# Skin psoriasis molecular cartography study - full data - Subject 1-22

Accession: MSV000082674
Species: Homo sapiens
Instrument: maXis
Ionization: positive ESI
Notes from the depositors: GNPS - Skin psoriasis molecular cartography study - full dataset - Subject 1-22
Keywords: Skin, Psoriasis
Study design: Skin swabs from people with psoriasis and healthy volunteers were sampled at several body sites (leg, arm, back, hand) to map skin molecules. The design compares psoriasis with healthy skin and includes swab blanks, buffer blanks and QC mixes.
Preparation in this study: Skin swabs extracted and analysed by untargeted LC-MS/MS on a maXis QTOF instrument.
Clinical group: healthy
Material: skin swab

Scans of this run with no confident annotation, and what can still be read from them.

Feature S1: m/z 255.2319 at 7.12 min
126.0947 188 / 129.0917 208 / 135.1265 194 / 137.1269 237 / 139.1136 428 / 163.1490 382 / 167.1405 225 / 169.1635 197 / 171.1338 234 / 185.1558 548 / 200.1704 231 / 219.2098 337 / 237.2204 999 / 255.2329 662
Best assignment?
Tentatively the lipid FA 16:1 (C16H30O2, [M+H]+). Much of the strong signal is not assigned to this ion.

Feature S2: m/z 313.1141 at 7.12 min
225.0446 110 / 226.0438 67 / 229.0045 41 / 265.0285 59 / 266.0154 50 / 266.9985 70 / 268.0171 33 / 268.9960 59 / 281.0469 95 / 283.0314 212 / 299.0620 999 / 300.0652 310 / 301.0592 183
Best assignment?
Likely siloxane background ion. Estimated probability 0.95.

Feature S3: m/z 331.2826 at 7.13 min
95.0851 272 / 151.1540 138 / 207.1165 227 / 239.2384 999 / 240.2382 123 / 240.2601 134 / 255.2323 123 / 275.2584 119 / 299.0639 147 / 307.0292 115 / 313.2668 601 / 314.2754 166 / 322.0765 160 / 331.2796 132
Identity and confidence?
Tentatively the lipid MG 16:0 (C19H38O4, [M+H]+). Much of the strong signal is not assigned to this ion.

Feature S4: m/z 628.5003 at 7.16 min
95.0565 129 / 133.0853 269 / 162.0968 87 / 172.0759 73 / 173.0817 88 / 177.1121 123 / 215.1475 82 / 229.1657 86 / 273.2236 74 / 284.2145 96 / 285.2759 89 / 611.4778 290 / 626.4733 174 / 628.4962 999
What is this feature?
Ion formula probably C32H70NO10+.

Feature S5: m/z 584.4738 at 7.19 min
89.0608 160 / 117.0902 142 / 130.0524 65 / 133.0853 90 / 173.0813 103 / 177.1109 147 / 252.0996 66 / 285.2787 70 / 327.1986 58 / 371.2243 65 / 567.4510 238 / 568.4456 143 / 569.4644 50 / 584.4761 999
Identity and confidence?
Ion formula probably C30H66NO9+.

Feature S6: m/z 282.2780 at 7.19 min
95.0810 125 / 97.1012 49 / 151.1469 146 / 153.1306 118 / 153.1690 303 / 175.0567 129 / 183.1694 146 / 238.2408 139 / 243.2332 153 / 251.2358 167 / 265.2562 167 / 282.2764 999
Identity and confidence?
Ion formula probably C18H36NO+.

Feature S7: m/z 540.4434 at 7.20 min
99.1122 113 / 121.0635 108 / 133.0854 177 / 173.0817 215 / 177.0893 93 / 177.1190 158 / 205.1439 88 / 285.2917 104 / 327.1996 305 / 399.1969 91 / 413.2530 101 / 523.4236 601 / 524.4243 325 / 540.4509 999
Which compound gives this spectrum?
Ion formula probably C28H62NO8+. A better scan would help confirm this.

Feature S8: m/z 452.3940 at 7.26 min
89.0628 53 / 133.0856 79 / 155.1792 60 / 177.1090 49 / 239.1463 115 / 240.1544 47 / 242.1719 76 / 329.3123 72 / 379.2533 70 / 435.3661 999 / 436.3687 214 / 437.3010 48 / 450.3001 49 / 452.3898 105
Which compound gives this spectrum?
Ion formula probably C24H54NO6+. Another ion of the same compound would help confirm this. Estimated probability 0.90.
Peak assignments: 155.1792 = C11H23+; 435.3661 = C24H51O6+ (loss of NH3); 452.3898 = precursor

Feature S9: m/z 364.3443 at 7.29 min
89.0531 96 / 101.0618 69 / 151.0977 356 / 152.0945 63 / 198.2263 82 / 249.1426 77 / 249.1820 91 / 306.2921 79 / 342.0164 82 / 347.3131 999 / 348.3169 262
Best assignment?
Likely formula C20H42O4 ([M+NH4]+, ion C20H46NO4+). A better scan would help confirm this. Estimated probability 0.76.
Peak assignments: 347.3131 = C20H43O4+ (loss of NH3)
Possible structures for C20H42O4 [M+NH4]+ (probability): 0.32 2-[2-(2-tetradecoxyethoxy)ethoxy]ethanol, CCCCCCCCCCCCCCOCCOCCOCCO; 0.03 CC(C)CCCCCCCCCCCOCCOCCOCCO (in silico); 0.65 not listed

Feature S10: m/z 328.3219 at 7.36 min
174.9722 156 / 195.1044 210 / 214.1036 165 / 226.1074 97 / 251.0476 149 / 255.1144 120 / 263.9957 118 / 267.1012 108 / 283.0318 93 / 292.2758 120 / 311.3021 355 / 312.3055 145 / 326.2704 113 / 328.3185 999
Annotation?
The ion is C20H42NO2+. A better scan would help confirm this.

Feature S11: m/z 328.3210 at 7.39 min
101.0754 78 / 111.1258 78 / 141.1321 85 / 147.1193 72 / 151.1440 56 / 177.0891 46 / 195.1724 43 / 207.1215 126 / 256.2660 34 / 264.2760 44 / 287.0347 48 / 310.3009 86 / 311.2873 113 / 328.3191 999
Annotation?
The ion is C20H42NO2+.

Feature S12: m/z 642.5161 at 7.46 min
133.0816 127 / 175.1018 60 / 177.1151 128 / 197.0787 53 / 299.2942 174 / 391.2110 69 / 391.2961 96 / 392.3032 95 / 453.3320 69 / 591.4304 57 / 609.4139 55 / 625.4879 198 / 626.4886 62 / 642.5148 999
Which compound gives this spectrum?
Ion formula probably C33H72NO10+. A better scan would help confirm this.

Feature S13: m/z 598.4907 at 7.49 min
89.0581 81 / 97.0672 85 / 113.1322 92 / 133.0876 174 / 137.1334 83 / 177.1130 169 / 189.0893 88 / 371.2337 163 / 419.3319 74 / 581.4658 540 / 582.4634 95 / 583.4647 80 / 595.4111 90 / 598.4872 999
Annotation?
Ion formula probably C31H68NO9+. A better scan would help confirm this.

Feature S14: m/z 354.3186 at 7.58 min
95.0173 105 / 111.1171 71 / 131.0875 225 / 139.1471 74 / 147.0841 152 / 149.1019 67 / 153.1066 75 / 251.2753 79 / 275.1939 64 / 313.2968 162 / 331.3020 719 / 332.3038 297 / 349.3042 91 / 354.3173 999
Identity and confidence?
By mass alone: 139.1471 C10H19+, 111.1171 C8H15+. No confident formula. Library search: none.

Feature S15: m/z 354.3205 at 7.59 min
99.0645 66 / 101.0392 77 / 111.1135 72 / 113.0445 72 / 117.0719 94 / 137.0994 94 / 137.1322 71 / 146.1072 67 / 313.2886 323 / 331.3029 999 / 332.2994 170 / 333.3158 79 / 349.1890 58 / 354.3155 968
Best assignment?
By mass alone: 137.1322 C10H17+, 101.0392 C8H5+. No confident formula. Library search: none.
